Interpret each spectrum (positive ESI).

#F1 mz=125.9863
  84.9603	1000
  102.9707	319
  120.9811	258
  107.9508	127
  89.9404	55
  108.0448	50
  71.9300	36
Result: Reads as calcium adduct ion (CaC3H4NO2+). Elutes at 1.1 min.

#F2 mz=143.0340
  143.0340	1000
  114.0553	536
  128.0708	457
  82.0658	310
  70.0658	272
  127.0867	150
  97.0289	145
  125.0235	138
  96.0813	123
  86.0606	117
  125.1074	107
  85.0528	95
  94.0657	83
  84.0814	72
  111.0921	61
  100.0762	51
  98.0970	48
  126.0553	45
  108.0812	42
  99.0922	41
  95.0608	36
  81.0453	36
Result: Losses from the precursor: H2O to 125.0235, CH2O2 to 97.0289. Small ions: 125.0235 C6H5O3+, 97.0289 C5H5O2+. No formula scored well. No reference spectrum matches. Elutes at 1.1 min.

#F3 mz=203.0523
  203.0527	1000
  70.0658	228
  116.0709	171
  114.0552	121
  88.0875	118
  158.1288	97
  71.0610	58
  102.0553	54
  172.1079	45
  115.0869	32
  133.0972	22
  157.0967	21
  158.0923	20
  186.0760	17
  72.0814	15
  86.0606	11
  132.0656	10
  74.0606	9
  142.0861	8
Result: No formula scored well. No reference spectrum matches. Elutes at 1.2 min.

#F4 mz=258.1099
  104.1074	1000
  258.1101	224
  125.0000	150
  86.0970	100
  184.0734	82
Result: Ranked ion formulas (unconfirmed): C8H21NO6P+ (score 0.55, explains 87%); C13H17NNaO3+ (score 0.11, explains 94%); C10H21KNO4+ (score 0.09, explains 75%). Assuming C8H21NO6P+: fragment formulas: 184.0734 C5H15NO4P+, 125.0000 C2H6O4P+, 104.1074 C5H14NO+, 86.0970 C5H12N+. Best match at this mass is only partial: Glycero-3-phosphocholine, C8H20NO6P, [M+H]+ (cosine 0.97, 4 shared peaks). Elutes at 1.3 min.

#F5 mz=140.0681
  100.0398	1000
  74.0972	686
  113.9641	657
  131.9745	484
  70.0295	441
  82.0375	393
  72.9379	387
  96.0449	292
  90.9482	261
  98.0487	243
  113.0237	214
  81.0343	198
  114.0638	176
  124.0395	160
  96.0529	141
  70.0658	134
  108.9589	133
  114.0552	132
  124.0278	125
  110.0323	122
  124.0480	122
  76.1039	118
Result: Small ions: 96.0449 C5H6NO+, 70.0658 C4H8N+, 70.0295 C3H4NO+. No formula scored well. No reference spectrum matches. Elutes at 1.3 min.

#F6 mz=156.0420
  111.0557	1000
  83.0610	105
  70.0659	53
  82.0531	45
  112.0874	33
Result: No formula scored well. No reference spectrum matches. Elutes at 1.3 min.

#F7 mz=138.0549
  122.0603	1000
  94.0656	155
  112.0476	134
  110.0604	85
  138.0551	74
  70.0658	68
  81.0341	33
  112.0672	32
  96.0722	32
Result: Composition C7H8NO2+; not identified further. Elutes at 1.4 min.

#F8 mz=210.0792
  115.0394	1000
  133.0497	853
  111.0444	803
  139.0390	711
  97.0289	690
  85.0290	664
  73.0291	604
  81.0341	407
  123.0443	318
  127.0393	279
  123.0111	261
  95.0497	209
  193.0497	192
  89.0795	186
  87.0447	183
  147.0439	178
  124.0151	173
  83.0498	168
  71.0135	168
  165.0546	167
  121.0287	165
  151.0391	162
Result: Tentative composition C7H16NO4S+. A better scan would help confirm this. Elutes at 1.5 min.
Peak assignments: 71.0135 C3H3O2+; 73.0291 C3H5O2+; 81.0341 C5H5O+; 83.0498 C5H7O+; 85.0290 C4H5O2+; 87.0447 C4H7O2+; 95.0497 C6H7O+; 97.0289 C5H5O2+; 111.0444 C6H7O2+; 115.0394 C5H7O3+; 123.0111 C3H7O3S+; 123.0443 C7H7O2+; 127.0393 C6H7O3+; 133.0497 C5H9O4+

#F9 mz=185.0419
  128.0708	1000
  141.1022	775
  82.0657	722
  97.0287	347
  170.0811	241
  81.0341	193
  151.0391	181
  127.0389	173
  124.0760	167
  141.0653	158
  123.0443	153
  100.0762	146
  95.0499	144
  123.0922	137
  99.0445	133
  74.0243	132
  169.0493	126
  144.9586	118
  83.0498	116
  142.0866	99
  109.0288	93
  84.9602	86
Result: Composition C6H10NaO5+; not identified further. This ion alone may not settle the call. Some main peaks are unassigned, so the spectrum may be mixed. Elutes at 1.5 min.

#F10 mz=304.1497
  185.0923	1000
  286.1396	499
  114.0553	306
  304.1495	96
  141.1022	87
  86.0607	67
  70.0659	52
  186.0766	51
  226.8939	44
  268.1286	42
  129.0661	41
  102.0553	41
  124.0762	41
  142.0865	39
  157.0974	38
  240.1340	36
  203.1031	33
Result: Likely Nicotianamine, NC(CCNC(CCN1CCC1C(=O)O)C(=O)O)C(=O)O (C12H21N3O6, [M+H]+). Likely class: Carboxylic acids and derivatives. Elutes at 1.8 min.
Possible structures for C12H21N3O6 [M+H]+ (probability): Nicotianamine, NC(CCNC(CCN1CCC1C(=O)O)C(=O)O)C(=O)O (0.75); none of these (0.25)
Peak assignments: 70.0659 C4H8N+; 86.0607 C4H8NO+; 102.0553 C4H8NO2+; 114.0553 C5H8NO2+ from *CN1CCC1C(=O)O; 124.0762 C7H10NO+; 129.0661 C5H9N2O2+; 141.1022 C7H13N2O+; 185.0923 C8H13N2O3+; 186.0766 C8H12NO4+ from *C(CCN1CCC1C(=O)O)C(=O)O; 304.1495 precursor

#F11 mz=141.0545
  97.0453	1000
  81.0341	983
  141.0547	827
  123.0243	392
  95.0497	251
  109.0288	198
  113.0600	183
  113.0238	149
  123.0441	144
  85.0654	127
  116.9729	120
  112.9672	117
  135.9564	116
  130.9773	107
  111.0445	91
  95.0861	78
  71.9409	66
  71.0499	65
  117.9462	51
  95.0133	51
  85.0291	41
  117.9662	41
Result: Likely formula C7H8O3 ([M+H]+, ion C7H9O3+). Elutes at 1.9 min.
Peak assignments: 71.0499 C4H7O+; 81.0341 C5H5O+; 85.0291 C4H5O2+; 85.0654 C5H9O+; 95.0133 C5H3O2+; 95.0497 C6H7O+; 109.0288 C6H5O2+; 111.0445 C6H7O2+; 113.0238 C5H5O3+; 113.0600 C6H9O2+; 123.0441 C7H7O2+; 141.0547 precursor

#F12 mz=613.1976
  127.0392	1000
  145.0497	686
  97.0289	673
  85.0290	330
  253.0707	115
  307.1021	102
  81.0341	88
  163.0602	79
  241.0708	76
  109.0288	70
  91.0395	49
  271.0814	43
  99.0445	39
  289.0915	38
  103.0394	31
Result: Tentative composition C24H37O18+. Elutes at 2.1 min.
Peak assignments: 81.0341 C5H5O+; 85.0290 C4H5O2+; 91.0395 C3H7O3+; 97.0289 C5H5O2+; 109.0288 C6H5O2+; 127.0392 C6H7O3+; 145.0497 C6H9O4+; 163.0602 C6H11O5+; 241.0708 C11H13O6+; 253.0707 C12H13O6+; 271.0814 C12H15O7+

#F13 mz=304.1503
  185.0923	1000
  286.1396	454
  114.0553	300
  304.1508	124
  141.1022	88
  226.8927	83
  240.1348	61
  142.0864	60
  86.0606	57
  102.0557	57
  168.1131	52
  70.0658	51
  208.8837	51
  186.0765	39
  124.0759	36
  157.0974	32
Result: Likely Nicotianamine, NC(CCNC(CCN1CCC1C(=O)O)C(=O)O)C(=O)O (C12H21N3O6, [M+H]+). Elutes at 2.2 min.
Possible structures for C12H21N3O6 [M+H]+ (probability): Nicotianamine, NC(CCNC(CCN1CCC1C(=O)O)C(=O)O)C(=O)O (0.75); none of these (0.25)
Peak assignments: 70.0658 C4H8N+; 86.0606 C4H8NO+; 102.0557 C4H8NO2+; 114.0553 C5H8NO2+ from *CN1CCC1C(=O)O; 141.1022 C7H13N2O+; 142.0864 C7H12NO2+; 168.1131 C8H14N3O+; 185.0923 C8H13N2O3+; 240.1348 C11H18N3O3+; 304.1508 precursor

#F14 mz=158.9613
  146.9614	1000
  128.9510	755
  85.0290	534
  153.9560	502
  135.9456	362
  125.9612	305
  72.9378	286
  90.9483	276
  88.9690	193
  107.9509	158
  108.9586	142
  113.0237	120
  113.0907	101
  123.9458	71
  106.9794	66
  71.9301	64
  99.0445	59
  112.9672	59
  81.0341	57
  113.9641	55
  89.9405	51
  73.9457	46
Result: Reads as inorganic or metal-containing ion. Elutes at 2.3 min.

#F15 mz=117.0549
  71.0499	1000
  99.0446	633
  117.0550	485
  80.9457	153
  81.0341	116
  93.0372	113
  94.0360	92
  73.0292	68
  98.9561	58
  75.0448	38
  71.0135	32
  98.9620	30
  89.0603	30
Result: Likely formula C5H8O3 ([M+H]+, ion C5H9O3+). Elutes at 2.3 min.
Peak assignments: 71.0499 C4H7O+; 73.0292 C3H5O2+; 81.0341 C5H5O+; 99.0446 C5H7O2+; 117.0550 precursor

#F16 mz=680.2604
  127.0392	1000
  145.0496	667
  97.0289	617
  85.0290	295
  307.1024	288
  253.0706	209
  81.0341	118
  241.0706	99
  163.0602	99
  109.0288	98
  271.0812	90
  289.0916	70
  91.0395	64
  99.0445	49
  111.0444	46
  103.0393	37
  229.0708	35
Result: Likely formula C25H42O20 ([M+NH4]+, ion C25H46NO20+). Elutes at 2.8 min.
Peak assignments: 81.0341 C5H5O+; 85.0290 C4H5O2+; 91.0395 C3H7O3+; 97.0289 C5H5O2+; 99.0445 C5H7O2+; 109.0288 C6H5O2+; 111.0444 C6H7O2+; 127.0392 C6H7O3+; 145.0496 C6H9O4+; 163.0602 C6H11O5+; 241.0706 C11H13O6+; 253.0706 C12H13O6+; 271.0812 C12H15O7+

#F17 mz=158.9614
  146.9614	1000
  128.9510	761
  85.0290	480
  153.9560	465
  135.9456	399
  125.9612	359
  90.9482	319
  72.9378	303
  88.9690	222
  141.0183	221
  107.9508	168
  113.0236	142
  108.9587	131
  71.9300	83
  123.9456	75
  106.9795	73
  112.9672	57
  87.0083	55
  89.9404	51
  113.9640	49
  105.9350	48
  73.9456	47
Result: Reads as inorganic or metal-containing ion. Elutes at 2.9 min.

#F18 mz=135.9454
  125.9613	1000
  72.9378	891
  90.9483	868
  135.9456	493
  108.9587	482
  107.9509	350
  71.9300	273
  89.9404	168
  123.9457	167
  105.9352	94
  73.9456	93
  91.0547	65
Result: Reads as inorganic or metal-containing ion. Elutes at 2.9 min.

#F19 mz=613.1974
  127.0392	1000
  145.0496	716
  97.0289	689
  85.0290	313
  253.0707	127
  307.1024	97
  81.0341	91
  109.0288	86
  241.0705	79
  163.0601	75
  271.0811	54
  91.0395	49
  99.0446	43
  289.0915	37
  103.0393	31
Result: Tentative composition C24H37O18+. Elutes at 2.9 min.
Peak assignments: 81.0341 C5H5O+; 85.0290 C4H5O2+; 91.0395 C3H7O3+; 97.0289 C5H5O2+; 99.0446 C5H7O2+; 109.0288 C6H5O2+; 127.0392 C6H7O3+; 145.0496 C6H9O4+; 163.0601 C6H11O5+; 241.0705 C11H13O6+; 253.0707 C12H13O6+; 271.0811 C12H15O7+

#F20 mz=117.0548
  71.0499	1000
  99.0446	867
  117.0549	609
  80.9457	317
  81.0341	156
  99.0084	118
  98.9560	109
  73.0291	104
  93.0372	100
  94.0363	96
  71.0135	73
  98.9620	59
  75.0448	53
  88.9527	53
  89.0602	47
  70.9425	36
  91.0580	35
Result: Likely formula C5H8O3 ([M+H]+, ion C5H9O3+). Elutes at 3.0 min.
Peak assignments: 71.0135 C3H3O2+; 71.0499 C4H7O+; 73.0291 C3H5O2+; 75.0448 C3H7O2+; 81.0341 C5H5O+; 89.0602 C4H9O2+; 99.0446 C5H7O2+; 117.0549 precursor

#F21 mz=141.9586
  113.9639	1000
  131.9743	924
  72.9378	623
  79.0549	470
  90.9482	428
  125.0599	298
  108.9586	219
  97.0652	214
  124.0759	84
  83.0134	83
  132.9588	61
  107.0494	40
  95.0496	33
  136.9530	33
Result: Reads as inorganic or metal-containing ion. Elutes at 3.1 min.

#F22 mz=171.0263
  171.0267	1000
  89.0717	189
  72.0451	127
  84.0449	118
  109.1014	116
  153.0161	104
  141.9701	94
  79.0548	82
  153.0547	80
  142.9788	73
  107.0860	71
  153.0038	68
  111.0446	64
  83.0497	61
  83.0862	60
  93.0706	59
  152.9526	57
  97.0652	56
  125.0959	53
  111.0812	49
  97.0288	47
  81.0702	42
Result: Tentative composition C5H8NaO5+. This ion alone may not settle the call. Elutes at 3.2 min.

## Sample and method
Species named by the depositors: Streptomyces
Mass spectrometer: Q Exactive
Project: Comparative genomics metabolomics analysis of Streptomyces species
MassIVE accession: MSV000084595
